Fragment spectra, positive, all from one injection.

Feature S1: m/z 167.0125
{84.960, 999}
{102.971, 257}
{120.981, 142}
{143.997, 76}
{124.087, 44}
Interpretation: Reads as inorganic or metal-containing ion. Retention 4.1 min.

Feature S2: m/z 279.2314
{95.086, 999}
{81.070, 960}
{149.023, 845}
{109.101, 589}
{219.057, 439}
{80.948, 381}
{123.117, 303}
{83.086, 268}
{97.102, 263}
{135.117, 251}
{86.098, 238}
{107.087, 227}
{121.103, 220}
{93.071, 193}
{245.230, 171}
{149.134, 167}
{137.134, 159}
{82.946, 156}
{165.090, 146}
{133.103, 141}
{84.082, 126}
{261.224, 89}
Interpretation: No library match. No formula scored well. Small ions: 137.134 C10H17+, 135.117 C10H15+, 133.103 C10H13+, 123.117 C9H15+, 121.103 C9H13+, 109.101 C8H13+, 107.087 C8H11+, 97.102 C7H13+, 95.086 C7H11+, 93.071 C7H9+, 86.098 C5H12N+, 83.086 C6H11+, 81.070 C6H9+. Retention 4.1 min.

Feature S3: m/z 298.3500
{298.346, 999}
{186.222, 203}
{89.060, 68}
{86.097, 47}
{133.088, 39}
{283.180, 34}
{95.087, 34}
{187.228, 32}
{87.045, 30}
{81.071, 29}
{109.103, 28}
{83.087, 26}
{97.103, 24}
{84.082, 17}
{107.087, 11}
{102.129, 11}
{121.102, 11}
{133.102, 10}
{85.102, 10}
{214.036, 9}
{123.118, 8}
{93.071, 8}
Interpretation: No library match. No formula scored well. Small ions: 102.129 C6H16N+, 97.103 C7H13+, 89.060 C4H9O2+, 87.045 C4H7O2+, 86.097 C5H12N+, 84.082 C5H10N+, 83.087 C6H11+, 81.071 C6H9+. Retention 4.1 min.

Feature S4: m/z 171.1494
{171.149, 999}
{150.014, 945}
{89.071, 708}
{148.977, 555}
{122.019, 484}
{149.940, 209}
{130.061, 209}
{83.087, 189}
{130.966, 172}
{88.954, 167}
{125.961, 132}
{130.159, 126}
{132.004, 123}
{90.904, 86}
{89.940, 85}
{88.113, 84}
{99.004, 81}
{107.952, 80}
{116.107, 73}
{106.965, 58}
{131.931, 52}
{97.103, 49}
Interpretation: Ion formula probably C9H19N2O+. This spectrum alone may not be enough to confirm it. Much of the strong signal is not assigned to this ion. Retention 4.1 min.

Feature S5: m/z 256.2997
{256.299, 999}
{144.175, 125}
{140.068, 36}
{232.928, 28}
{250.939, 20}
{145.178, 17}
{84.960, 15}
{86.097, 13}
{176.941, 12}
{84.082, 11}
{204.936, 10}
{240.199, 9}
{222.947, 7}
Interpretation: The ion is C17H38N+. Class: Organonitrogen compounds. This scan alone may not settle the call. Retention 4.1 min.
Peak assignments: m/z 256.299 C17H38N+ precursor; m/z 144.175 C9H22N+ loss of C8H16; m/z 86.097 C5H12N+ loss of C12H26

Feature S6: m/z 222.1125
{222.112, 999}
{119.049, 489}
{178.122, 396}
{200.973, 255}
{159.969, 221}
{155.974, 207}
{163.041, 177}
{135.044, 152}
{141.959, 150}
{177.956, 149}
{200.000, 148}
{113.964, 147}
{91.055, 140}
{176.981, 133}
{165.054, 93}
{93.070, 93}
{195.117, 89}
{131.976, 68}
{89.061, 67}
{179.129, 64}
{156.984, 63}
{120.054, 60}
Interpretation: The ion is C12H16NO3+. Retention 4.1 min.

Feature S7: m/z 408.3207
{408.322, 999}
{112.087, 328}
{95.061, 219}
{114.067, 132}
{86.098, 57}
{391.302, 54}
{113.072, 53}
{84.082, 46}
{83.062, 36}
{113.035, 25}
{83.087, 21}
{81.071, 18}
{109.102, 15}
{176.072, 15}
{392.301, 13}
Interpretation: C23H42N3O3+; most likely C23H41N3O3 as [M+H]+. No structure assigned. Retention 4.2 min.
Peak assignments: m/z 408.322 C23H42N3O3+ precursor; m/z 176.072 C10H10NO2+; m/z 114.067 C4H8N3O+; m/z 113.072 C5H9N2O+; m/z 113.035 C4H5N2O2+; m/z 112.087 C5H10N3+; m/z 109.102 C8H13+; m/z 95.061 C5H7N2+; m/z 86.098 C5H12N+; m/z 84.082 C5H10N+; m/z 83.087 C6H11+; m/z 83.062 C4H7N2+; m/z 81.071 C6H9+
Structure candidates for C23H41N3O3 [M+H]+, most likely first: CCCCCCCCCCCCCCCCC(=O)NC(Cc1ncc[nH]1)C(=O)O, p=0.17; 2-(heptadecanoylamino)-3-(1H-imidazol-5-yl)propanoic acid, CCCCCCCCCCCCCCCCC(=O)NC(Cc1cnc[nH]1)C(=O)O (in silico), p=0.06; none of these, p=0.77

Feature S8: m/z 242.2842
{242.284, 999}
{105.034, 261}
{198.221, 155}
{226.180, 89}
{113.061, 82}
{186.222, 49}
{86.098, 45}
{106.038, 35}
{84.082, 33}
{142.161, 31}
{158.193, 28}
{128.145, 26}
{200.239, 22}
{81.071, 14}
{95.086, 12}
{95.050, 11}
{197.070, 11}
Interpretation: The ion is C16H36N+. This scan alone may not settle the call. Retention 4.2 min.

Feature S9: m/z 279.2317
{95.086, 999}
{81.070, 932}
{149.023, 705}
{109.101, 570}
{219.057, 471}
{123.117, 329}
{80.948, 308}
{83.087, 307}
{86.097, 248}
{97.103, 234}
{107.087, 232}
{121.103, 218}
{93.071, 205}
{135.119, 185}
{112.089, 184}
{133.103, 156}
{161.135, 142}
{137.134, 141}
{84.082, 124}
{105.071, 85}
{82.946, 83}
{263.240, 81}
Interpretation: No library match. No formula scored well. Small ions: 137.134 C10H17+, 123.117 C9H15+, 109.101 C8H13+, 107.087 C8H11+, 105.071 C8H9+, 97.103 C7H13+, 95.086 C7H11+, 93.071 C7H9+, 86.097 C5H12N+, 83.087 C6H11+, 81.070 C6H9+. Retention 4.2 min.

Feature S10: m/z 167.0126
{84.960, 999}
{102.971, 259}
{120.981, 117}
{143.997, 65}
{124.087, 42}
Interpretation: Reads as inorganic or metal-containing ion. Retention 4.2 min.

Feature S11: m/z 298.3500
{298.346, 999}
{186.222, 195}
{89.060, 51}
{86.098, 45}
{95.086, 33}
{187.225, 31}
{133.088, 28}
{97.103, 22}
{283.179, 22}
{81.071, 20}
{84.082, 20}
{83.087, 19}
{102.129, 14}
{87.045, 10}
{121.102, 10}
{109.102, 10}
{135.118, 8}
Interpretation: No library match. No formula scored well. Small ions: 102.129 C6H16N+, 97.103 C7H13+, 95.086 C7H11+, 89.060 C4H9O2+, 87.045 C4H7O2+, 86.098 C5H12N+, 84.082 C5H10N+, 83.087 C6H11+, 81.071 C6H9+. Retention 4.2 min.

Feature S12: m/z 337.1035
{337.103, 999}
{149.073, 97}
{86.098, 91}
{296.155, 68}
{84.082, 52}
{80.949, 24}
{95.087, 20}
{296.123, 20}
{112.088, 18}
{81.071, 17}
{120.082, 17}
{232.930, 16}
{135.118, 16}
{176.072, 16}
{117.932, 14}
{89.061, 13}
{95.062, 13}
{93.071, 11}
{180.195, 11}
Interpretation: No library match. No formula scored well. Small ions: 135.118 C10H15+, 120.082 C8H10N+, 95.087 C7H11+, 95.062 C5H7N2+, 93.071 C7H9+, 89.061 C4H9O2+, 86.098 C5H12N+, 84.082 C5H10N+, 81.071 C6H9+. Retention 4.2 min.

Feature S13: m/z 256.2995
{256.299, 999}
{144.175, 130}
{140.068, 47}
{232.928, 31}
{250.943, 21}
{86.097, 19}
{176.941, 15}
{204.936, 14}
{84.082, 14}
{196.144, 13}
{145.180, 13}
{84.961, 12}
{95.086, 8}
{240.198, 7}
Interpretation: The ion is C17H38N+. This scan alone may not settle the call. Retention 4.2 min.

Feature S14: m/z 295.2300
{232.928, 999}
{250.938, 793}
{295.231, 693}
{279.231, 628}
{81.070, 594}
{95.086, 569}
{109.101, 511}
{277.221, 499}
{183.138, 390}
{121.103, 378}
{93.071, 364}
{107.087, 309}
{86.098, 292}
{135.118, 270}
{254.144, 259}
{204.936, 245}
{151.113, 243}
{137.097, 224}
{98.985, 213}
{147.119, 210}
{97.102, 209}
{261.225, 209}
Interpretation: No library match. No formula scored well. Precursor loses H2O to 277.221. Small ions: 151.113 C10H15O+, 137.097 C9H13O+, 135.118 C10H15+, 121.103 C9H13+, 107.087 C8H11+, 97.102 C7H13+, 95.086 C7H11+, 93.071 C7H9+, 86.098 C5H12N+, 81.070 C6H9+. Retention 4.2 min.

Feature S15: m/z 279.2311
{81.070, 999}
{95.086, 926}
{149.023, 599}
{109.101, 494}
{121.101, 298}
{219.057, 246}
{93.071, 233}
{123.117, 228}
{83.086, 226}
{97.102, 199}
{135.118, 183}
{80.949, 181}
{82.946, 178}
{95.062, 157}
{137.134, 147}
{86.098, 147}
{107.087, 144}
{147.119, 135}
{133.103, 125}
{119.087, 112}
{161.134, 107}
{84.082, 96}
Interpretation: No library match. No formula scored well. Small ions: 137.134 C10H17+, 135.118 C10H15+, 123.117 C9H15+, 121.101 C9H13+, 109.101 C8H13+, 107.087 C8H11+, 97.102 C7H13+, 95.086 C7H11+, 93.071 C7H9+, 86.098 C5H12N+, 83.086 C6H11+, 81.070 C6H9+. Retention 4.3 min.

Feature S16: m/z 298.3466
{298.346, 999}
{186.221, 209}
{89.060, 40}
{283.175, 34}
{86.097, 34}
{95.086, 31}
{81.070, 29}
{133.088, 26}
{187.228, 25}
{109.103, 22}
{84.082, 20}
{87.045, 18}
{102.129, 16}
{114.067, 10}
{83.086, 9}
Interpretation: Ion formula probably C20H44N+. Class: Organonitrogen compounds. Retention 4.3 min.
Peak assignments: m/z 298.346 C20H44N+ precursor; m/z 186.221 C12H28N+ loss of C8H16; m/z 102.129 C6H16N+ loss of C14H28; m/z 86.097 C5H12N+; m/z 83.086 C6H11+

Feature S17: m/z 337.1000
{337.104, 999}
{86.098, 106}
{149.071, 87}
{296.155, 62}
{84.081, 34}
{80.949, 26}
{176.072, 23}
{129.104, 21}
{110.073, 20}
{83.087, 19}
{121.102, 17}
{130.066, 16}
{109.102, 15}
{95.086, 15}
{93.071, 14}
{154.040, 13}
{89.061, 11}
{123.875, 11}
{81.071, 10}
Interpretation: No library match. No formula scored well. Small ions: 130.066 C9H8N+, 129.104 C6H13N2O+, 121.102 C9H13+, 109.102 C8H13+, 95.086 C7H11+, 93.071 C7H9+, 89.061 C4H9O2+, 86.098 C5H12N+, 84.081 C5H10N+, 83.087 C6H11+, 81.071 C6H9+. Retention 4.3 min.

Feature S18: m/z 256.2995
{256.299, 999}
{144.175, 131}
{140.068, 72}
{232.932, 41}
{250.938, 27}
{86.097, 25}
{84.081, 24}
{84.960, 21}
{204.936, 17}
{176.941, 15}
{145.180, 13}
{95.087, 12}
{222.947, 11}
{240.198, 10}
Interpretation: The ion is C17H38N+. This scan alone may not settle the call. Retention 4.3 min.

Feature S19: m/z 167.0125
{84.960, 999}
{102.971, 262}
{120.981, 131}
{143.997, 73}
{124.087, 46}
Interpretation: Reads as inorganic or metal-containing ion. Retention 4.3 min.

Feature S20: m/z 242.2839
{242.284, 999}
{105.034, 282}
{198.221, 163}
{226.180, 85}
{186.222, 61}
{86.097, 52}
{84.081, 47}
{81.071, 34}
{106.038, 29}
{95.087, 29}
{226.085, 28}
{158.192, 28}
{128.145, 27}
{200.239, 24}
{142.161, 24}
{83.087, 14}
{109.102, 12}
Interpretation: The ion is C16H36N+. This scan alone may not settle the call. Retention 4.3 min.

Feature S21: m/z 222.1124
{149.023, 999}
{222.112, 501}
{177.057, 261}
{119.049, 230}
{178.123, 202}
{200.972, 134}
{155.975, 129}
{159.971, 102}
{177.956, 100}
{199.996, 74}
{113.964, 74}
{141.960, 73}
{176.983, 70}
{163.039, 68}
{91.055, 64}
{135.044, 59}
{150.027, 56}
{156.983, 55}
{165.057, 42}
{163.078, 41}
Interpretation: The ion is C12H16NO3+. This scan alone may not settle the call. Retention 4.4 min.
Peak assignments: m/z 222.112 C12H16NO3+ precursor; m/z 178.123 C11H16NO+ loss of CO2; m/z 163.039 C9H7O3+ loss of C3H9N; m/z 149.023 C8H5O3+ loss of C4H11N; m/z 135.044 C8H7O2+ loss of C4H9NO; m/z 119.049 C8H7O+ loss of C4H9NO2; m/z 91.055 C7H7+ loss of C5H9NO3

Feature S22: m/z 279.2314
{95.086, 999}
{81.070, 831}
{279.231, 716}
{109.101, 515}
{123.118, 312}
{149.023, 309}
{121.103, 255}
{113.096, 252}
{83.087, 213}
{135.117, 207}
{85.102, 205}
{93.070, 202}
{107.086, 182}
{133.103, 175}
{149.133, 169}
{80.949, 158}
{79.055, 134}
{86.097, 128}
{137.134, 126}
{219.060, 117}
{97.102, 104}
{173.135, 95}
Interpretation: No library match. No formula scored well. Small ions: 149.133 C11H17+, 137.134 C10H17+, 123.118 C9H15+, 109.101 C8H13+, 107.086 C8H11+, 97.102 C7H13+, 95.086 C7H11+, 93.070 C7H9+, 86.097 C5H12N+, 85.102 C6H13+, 83.087 C6H11+, 81.070 C6H9+, 79.055 C6H7+. Retention 4.4 min.

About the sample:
Instrument: Q Exactive
Run details: run type: blank
Data set: Swabs from Forensics Body Decomposition Project
Keywords: Corpse, Swab, Decomposition
Accession: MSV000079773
